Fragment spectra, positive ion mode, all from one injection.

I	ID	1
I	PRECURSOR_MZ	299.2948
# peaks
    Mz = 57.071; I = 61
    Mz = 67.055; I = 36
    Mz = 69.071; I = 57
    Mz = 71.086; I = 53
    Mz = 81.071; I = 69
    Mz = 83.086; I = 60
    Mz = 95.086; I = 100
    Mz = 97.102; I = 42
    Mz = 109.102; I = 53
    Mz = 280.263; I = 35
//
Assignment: Fragments with one fitting formula: 97.102 C7H13+, 95.086 C7H11+, 83.086 C6H11+, 81.071 C6H9+, 71.086 C5H11+, 69.071 C5H9+, 67.055 C5H7+, 57.071 C4H9+. Observed at 2764 s.

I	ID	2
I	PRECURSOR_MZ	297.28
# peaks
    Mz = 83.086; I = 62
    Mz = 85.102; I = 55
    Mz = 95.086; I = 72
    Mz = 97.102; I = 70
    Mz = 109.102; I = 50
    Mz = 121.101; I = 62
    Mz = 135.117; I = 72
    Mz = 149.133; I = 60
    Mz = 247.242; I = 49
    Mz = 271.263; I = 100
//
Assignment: Fragments with one fitting formula: 109.102 C8H13+, 97.102 C7H13+, 95.086 C7H11+, 85.102 C6H13+, 83.086 C6H11+. Observed at 2764 s.

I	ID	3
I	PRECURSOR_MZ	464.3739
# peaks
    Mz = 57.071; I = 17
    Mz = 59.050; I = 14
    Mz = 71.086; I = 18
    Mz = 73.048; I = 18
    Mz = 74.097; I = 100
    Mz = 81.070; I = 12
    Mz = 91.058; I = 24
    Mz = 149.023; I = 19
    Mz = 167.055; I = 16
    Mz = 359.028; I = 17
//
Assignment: Fragments with one fitting formula: 81.070 C6H9+, 74.097 C4H12N+, 71.086 C5H11+, 59.050 C3H7O+, 57.071 C4H9+. Observed at 2759 s.

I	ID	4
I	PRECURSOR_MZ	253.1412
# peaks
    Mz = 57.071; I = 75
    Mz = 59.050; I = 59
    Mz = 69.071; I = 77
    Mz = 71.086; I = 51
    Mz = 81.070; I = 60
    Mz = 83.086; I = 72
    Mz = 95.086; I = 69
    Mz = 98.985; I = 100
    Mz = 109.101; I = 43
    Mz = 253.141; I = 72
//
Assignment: Fragments with one fitting formula: 109.101 C8H13+, 95.086 C7H11+, 83.086 C6H11+, 81.070 C6H9+, 71.086 C5H11+, 69.071 C5H9+, 59.050 C3H7O+, 57.071 C4H9+. Observed at 2762 s.

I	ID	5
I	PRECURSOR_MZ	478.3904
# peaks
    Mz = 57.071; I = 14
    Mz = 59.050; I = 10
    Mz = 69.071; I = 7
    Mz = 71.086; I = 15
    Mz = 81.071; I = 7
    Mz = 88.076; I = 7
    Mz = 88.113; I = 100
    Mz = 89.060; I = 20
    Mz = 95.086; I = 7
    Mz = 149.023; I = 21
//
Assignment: Fragments with one fitting formula: 95.086 C7H11+, 89.060 C4H9O2+, 88.113 C5H14N+, 88.076 C4H10NO+, 81.071 C6H9+, 71.086 C5H11+, 69.071 C5H9+, 59.050 C3H7O+, 57.071 C4H9+. Observed at 2763 s.

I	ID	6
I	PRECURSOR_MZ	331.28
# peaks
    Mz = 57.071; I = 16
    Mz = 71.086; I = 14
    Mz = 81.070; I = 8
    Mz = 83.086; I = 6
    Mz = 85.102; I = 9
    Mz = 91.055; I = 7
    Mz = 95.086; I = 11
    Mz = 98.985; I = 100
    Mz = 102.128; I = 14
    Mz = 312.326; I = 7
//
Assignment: Fragments with one fitting formula: 102.128 C6H16N+, 95.086 C7H11+, 91.055 C7H7+, 85.102 C6H13+, 83.086 C6H11+, 81.070 C6H9+, 71.086 C5H11+, 57.071 C4H9+. Observed at 2758 s.

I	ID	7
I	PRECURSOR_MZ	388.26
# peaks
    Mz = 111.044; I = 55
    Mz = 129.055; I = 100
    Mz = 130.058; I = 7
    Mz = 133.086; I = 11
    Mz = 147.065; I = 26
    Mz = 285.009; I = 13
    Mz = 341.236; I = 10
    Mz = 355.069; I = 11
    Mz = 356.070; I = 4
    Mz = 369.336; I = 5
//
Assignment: Fragments with one fitting formula: 111.044 C6H7O2+. Observed at 2760 s.

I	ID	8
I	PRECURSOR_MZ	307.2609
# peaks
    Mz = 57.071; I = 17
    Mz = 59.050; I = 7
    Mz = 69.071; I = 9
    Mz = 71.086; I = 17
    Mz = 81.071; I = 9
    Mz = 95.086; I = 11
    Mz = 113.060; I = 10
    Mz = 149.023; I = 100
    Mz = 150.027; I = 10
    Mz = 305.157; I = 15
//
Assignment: Fragments with one fitting formula: 95.086 C7H11+, 81.071 C6H9+, 71.086 C5H11+, 69.071 C5H9+, 59.050 C3H7O+, 57.071 C4H9+. Observed at 2764 s.

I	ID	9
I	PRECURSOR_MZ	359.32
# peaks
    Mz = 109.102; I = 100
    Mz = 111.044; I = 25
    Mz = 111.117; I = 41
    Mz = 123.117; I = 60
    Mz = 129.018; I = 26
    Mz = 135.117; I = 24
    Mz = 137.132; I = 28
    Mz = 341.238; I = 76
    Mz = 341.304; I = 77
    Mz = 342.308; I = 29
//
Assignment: Fragments with one fitting formula: 123.117 C9H15+, 111.117 C8H15+, 109.102 C8H13+. Observed at 2759 s.

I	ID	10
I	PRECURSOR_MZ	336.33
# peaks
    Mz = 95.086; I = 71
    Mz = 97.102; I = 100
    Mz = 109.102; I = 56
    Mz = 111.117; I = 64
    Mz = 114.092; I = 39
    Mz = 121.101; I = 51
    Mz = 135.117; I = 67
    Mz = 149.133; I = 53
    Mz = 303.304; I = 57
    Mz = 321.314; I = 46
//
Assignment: Fragments with one fitting formula: 135.117 C10H15+, 121.101 C9H13+, 114.092 C6H12NO+, 111.117 C8H15+, 109.102 C8H13+, 97.102 C7H13+, 95.086 C7H11+. Observed at 2758 s.

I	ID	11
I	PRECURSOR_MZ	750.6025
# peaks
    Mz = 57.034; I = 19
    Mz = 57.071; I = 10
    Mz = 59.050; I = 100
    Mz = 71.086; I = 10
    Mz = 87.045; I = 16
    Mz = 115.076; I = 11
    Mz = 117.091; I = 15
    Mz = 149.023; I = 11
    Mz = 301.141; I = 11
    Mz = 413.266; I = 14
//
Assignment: Fragments with one fitting formula: 117.091 C6H13O2+, 115.076 C6H11O2+, 87.045 C4H7O2+, 71.086 C5H11+, 59.050 C3H7O+, 57.071 C4H9+, 57.034 C3H5O+. Observed at 2761 s.

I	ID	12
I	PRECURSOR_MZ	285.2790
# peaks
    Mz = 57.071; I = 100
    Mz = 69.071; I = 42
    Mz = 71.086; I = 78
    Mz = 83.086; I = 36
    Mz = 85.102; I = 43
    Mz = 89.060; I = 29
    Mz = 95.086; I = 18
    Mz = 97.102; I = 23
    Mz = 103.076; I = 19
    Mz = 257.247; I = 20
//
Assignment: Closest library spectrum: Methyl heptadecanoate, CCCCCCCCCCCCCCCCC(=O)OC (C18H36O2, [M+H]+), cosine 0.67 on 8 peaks; too weak to name it. Fragments with one fitting formula: 103.076 C5H11O2+, 97.102 C7H13+, 89.060 C4H9O2+, 85.102 C6H13+, 83.086 C6H11+, 71.086 C5H11+, 69.071 C5H9+, 57.071 C4H9+. Observed at 2762 s.

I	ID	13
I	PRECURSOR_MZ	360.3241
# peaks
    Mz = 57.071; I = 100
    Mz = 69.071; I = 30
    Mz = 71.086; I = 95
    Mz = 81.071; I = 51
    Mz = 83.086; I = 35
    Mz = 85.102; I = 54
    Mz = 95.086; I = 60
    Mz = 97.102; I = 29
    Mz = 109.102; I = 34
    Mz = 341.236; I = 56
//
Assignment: Fragments with one fitting formula: 109.102 C8H13+, 97.102 C7H13+, 95.086 C7H11+, 85.102 C6H13+, 83.086 C6H11+, 81.071 C6H9+, 71.086 C5H11+, 69.071 C5H9+, 57.071 C4H9+. Observed at 2758 s.

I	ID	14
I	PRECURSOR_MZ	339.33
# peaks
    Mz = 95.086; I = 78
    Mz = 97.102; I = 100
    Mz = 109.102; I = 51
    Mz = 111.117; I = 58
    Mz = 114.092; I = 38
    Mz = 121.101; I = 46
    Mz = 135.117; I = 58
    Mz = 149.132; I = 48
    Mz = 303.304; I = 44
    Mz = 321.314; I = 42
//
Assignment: Fragments with one fitting formula: 135.117 C10H15+, 121.101 C9H13+, 114.092 C6H12NO+, 111.117 C8H15+, 109.102 C8H13+, 97.102 C7H13+, 95.086 C7H11+. Observed at 2758 s.

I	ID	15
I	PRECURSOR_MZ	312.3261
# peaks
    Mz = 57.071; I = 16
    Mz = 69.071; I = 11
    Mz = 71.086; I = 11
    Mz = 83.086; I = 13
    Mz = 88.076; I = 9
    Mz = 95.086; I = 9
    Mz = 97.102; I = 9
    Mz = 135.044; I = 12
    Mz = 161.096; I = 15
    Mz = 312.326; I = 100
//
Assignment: Fragments with one fitting formula: 97.102 C7H13+, 95.086 C7H11+, 88.076 C4H10NO+, 83.086 C6H11+, 71.086 C5H11+, 69.071 C5H9+. Observed at 2762 s.

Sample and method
Organism or sample type: Theonella swinhoei
Instrument: Q Exactive
Preparation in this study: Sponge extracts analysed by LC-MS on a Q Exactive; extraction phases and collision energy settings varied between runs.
Dataset: Theonella swinhoei (white chemotype)
Repository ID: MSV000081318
